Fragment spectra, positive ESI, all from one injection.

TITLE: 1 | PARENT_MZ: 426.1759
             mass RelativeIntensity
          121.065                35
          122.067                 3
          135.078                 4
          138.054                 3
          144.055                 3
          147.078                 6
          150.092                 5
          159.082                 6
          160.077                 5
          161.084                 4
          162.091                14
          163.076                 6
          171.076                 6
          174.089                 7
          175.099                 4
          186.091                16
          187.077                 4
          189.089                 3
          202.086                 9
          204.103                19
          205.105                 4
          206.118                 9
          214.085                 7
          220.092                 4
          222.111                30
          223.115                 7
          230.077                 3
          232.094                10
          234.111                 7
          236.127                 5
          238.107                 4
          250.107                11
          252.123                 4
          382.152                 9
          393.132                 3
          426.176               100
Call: By mass alone: 171.076 C7H11N2O3+, 150.092 C9H12NO+, 121.065 C8H9O+. Elutes at 166 s.

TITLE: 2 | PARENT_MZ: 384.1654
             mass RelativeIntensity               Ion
          121.065               100          C8H9O+
          122.068                17
          131.072                10         C9H9N+•
          136.972                11          C2HO7+
          145.064                16         C10H9O+
          147.082                10
          150.091                14        C9H12NO+
          154.986                 8
          159.081                22        C11H11O+
          160.075                24       C10H10NO+
          161.082                20
          162.090                27
          162.122                 7
          171.070                 6
          173.083                 7
          174.090                10
          175.094                12
          176.108                 7       C11H14NO+
          186.091                46       C12H12NO+
          202.083                10
          204.102                99      C12H14NO2+
          205.108                13
          206.118                11      C12H16NO2+
          222.113                96      C12H16NO3+
          223.114                18
          242.068                 7
          250.107                 7      C13H16NO4+
          274.094                 7      C11H16NO7+
          275.092                 6       C15H15O5+
          278.042                10
          330.096                13
          348.111                12
          352.136                 9
          366.129                13      C18H22O8+•
          382.150                19
          384.166                98       precursor
Call: Ion formula probably C18H26NO8+. Elutes at 94 s.

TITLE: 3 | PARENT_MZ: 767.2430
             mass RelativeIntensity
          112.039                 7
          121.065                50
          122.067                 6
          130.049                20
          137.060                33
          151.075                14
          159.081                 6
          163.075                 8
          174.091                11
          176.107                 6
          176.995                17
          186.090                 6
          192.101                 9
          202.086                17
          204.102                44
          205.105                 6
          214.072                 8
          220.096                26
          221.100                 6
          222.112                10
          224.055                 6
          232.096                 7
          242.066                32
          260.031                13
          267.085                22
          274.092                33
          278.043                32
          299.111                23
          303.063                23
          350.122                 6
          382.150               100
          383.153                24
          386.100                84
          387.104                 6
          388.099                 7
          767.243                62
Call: By mass alone: 130.049 C5H8NO3+, 112.039 C5H6NO2+. Elutes at 169 s.

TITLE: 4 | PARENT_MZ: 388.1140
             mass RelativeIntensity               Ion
          121.065                36          C8H9O+
          122.064                 6
          137.059                 7         C8H9O2+
          143.074                 4
          144.059                 8
          145.063                 7
          150.092                 6        C9H12NO+
          154.985                 6
          159.079                12
          160.074                10
          161.084                11      C10H11NO+•
          162.089                17
          171.069                 8
          174.092                 7       C11H12NO+
          175.079                 7
          176.105                 5
          176.998                 6
          186.091                30       C12H12NO+
          187.094                 7
          189.079                 7     C11H11NO2+•
          202.090                 7
          204.101                27      C12H14NO2+
          205.103                 9
          206.117                13      C12H16NO2+
          220.096                 9      C12H14NO3+
          222.111                21      C12H16NO3+
          248.971                 6
          278.041                 6    C10H13ClNO6+
          280.039                 4
          298.081                10
          308.970                 6
          352.138                65      C17H22NO7+
          353.142                11
          354.112                 7
          386.100                14
          388.116               100       precursor
Call: [M+H]+ of C17H22ClNO7; a weak lead is Dragocin B, COc1ccc(C2OCC3(Cl)OC(OC4C(O)CNC24)C(O)C3O)cc1 or something close to it. Elutes at 146 s.
Structure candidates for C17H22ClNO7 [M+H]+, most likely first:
  Dragocin B, COc1ccc(C2OCC3(Cl)OC(OC4C(O)CNC24)C(O)C3O)cc1 (0.37)
  none of these (0.63)

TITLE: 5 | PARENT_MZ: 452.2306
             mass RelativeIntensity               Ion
          105.069                 5           C8H9+
          121.065                13          C8H9O+
          126.066                10        C5H8N3O+
          127.076                 8        C7H11O2+
          147.077                 6      C5H11N2O3+
          155.029                 5
          161.086                 5
          163.070                 4
          163.096                 5        C7H15O4+
          169.042                 6       C9H10ClO+
          173.082                 6        C8H13O4+
          181.133                 6      C10H17N2O+
          194.128                41      C10H16N3O+
          195.132                 9
          198.068                27     C10H13ClNO+
          202.085                 7      C12H12NO2+
          204.105                 5
          212.073                 5
          222.113                12      C12H16NO3+
          223.116                 7
          226.062                13
          240.134                19     C11H18N3O3+
          241.141                20    C11H19N3O3+•
          246.123                 4     C13H16N3O2+
          252.210                13
          254.056                 8    C12H13ClNO3+
          297.202                14
          327.201                11
          328.204                 6    C18H31ClNO2+
          339.149                13
          343.140                 7   C16H24ClN2O4+
          349.181                 7   C20H28ClNO2+•
          353.143                 5    C21H22ClN2O+
          357.162                 5     C22H26ClO2+
          450.273                 6
          452.231               100       precursor
Call: Ion formula probably C23H35ClN3O4+. Another ion of the same compound would help confirm this. Elutes at 172 s.

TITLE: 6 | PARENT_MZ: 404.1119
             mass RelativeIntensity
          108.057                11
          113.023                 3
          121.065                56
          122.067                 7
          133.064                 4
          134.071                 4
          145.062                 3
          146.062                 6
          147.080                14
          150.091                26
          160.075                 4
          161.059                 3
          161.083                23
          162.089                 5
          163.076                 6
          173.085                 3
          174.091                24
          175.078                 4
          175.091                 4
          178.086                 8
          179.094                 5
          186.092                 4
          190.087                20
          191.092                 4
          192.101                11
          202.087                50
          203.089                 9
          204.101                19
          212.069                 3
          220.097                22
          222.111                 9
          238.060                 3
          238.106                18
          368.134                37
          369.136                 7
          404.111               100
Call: Losses from the precursor: HCl to 368.134. By mass alone: 121.065 C8H9O+, 113.023 C5H5O3+. Elutes at 155 s.

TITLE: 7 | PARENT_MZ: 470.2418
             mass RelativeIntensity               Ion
          121.065                12          C8H9O+
          162.090                 6       C10H12NO+
          163.098                 7
          169.041                34       C9H10ClO+
          170.044                 5
          171.038                 7
          198.068               100     C10H13ClNO+
          199.072                 9
          200.065                22      C7H10N3O4+
          204.102                 6      C12H14NO2+
          222.112                12      C12H16NO3+
          226.063                46    C11H13ClNO2+
          227.065                 7
          228.059                11      C14H11ClN+
          254.057                42
          255.059                 8
          256.055                15
          339.147                50   C17H24ClN2O3+
          340.149                 8
          341.142                17    C20H22ClN2O+
          342.147                 4
          357.157                31   C17H26ClN2O4+
          358.160                 4
          359.154                13   C20H24ClN2O2+
          426.178                 6   C20H29ClN3O5+
Call: Likely formula C23H36ClN3O5 ([M+H]+, ion C23H37ClN3O5+). Elutes at 169 s.

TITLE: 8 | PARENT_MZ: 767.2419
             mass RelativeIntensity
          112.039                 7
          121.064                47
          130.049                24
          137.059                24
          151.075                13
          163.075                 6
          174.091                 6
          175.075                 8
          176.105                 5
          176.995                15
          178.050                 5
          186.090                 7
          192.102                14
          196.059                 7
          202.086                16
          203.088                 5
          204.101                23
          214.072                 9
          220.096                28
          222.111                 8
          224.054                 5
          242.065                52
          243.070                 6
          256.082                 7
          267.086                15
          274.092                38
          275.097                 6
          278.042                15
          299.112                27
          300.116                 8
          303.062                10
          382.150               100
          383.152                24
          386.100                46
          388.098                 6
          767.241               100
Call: By mass alone: 130.049 C5H8NO3+, 112.039 C5H6NO2+. Elutes at 167 s.

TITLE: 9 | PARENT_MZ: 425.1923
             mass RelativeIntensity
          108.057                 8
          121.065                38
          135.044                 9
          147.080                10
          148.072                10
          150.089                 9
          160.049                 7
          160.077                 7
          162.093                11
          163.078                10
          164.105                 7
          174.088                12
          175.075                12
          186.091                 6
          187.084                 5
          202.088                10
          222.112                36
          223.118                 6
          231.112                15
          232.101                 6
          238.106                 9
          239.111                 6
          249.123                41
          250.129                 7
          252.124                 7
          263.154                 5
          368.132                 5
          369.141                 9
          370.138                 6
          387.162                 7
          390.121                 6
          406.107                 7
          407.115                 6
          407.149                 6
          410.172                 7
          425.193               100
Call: Losses from the precursor: C8H13NO5 to 222.112. By mass alone: 121.065 C8H9O+. Elutes at 161 s.

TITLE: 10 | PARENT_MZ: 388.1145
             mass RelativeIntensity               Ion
          109.067                 6
          113.025                 6
          121.065               100          C8H9O+
          122.066                14
          130.058                 9
          135.079                 6
          136.973                16
          144.057                 6       C7H11ClN+
          147.078                21
          154.985                14
          156.082                 7
          159.078                12
          160.076                10       C10H10NO+
          161.084                24      C10H11NO+•
          162.090                24       C10H12NO+
          170.957                 6
          173.083                 9
          176.110                12
          186.090                47       C12H12NO+
          188.078                 6
          188.106                10       C12H14NO+
          202.087                 6      C12H12NO2+
          204.100                78
          205.105                17
          214.989                10
          220.096                 7      C12H14NO3+
          222.114                14
          248.965                 6
          278.047                 7
          280.047                 8
          308.976                15
          352.138                59      C17H22NO7+
          353.146                 8
          354.116                11
          386.097                26
          388.113                97       precursor
Call: [M+H]+ of C17H22ClNO7; a weak lead is Dragocin B, COc1ccc(C2OCC3(Cl)OC(OC4C(O)CNC24)C(O)C3O)cc1 or something close to it. Elutes at 148 s.
Structure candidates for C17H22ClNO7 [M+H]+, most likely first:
  Dragocin B, COc1ccc(C2OCC3(Cl)OC(OC4C(O)CNC24)C(O)C3O)cc1 (0.37)
  none of these (0.63)

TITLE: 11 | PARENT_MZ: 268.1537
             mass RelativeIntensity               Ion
          121.065                57          C8H9O+
          122.068                 5
          131.073                 6
          147.077                 5
          150.090                 9
          160.076                 4
          162.090                21       C10H12NO+
          222.112               100      C12H16NO3+
          223.116                12
          236.130                 8      C13H18NO3+
          237.130                 5
Call: Likely formula C14H21NO4 ([M+H]+, ion C14H22NO4+). Elutes at 159 s.

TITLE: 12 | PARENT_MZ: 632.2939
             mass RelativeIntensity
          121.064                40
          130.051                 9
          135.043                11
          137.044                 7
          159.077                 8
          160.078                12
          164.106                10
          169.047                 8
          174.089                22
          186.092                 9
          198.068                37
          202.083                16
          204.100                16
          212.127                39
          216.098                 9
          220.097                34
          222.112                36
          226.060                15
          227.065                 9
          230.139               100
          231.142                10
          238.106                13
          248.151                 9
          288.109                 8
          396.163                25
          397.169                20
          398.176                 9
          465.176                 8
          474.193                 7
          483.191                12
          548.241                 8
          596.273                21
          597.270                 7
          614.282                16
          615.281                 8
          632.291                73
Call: Losses from the precursor: H2O to 614.282, 2 H2O to 596.273. Elutes at 165 s.

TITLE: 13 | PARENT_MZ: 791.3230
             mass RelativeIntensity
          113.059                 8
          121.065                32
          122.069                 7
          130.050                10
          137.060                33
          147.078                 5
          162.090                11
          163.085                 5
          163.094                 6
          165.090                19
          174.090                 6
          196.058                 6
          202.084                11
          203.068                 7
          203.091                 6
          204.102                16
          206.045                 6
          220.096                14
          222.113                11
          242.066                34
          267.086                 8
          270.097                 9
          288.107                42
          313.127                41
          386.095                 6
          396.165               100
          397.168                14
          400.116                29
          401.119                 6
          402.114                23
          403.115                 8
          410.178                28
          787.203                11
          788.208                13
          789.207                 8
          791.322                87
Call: The ion at 396.165 would be the monomer if this is a proton-bound dimer. By mass alone: 130.050 C5H8NO3+, 121.065 C8H9O+. Elutes at 170 s.

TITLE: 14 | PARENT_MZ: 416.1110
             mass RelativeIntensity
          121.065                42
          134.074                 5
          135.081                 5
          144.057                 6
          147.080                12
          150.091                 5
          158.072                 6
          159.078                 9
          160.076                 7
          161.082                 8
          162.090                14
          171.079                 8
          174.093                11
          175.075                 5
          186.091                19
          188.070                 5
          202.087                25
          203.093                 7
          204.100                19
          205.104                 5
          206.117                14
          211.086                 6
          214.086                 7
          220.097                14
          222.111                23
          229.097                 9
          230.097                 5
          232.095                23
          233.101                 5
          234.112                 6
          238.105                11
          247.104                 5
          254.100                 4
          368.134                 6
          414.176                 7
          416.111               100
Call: Ranked ion formulas (unconfirmed): C22H19NNaO6+ (92% of fragment height). By mass alone: 135.081 C9H11O+. Elutes at 167 s.

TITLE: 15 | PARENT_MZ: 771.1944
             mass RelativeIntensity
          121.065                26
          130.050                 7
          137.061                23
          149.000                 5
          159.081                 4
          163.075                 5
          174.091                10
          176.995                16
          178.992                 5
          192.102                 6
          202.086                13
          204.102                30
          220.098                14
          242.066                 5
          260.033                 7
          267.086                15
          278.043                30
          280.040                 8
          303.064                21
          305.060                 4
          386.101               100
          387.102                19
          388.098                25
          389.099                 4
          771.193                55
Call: The ion at 386.101 would be the monomer if this is a proton-bound dimer. By mass alone: 137.061 C8H9O2+, 130.050 C5H8NO3+, 121.065 C8H9O+. Elutes at 170 s.

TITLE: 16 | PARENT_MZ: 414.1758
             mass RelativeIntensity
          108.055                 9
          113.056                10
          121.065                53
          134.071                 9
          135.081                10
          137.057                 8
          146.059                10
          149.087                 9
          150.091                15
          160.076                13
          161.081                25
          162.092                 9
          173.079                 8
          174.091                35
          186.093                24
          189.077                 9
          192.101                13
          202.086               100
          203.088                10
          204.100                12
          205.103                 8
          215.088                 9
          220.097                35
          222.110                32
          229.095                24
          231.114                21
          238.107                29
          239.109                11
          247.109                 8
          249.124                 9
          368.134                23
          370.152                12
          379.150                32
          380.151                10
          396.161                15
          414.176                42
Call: Losses from the precursor: C2H6O to 368.134. By mass alone: 135.081 C9H11O+, 121.065 C8H9O+, 108.055 C5H6N3+. Elutes at 153 s.

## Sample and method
Organism or sample type: Cyanobacteria
Instrument: maXis
Data set: Cyanobacteria Plate 32 33 34
MassIVE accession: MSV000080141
